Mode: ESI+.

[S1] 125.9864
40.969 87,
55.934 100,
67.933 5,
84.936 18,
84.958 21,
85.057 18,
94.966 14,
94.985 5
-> Reads as inorganic or metal-containing ion. Estimated probability 0.80. Elutes at 3.7 min.

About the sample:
Mass spectrometer: 6545 Q-TOF LC/MS
Sample metadata: run type: blank
Project: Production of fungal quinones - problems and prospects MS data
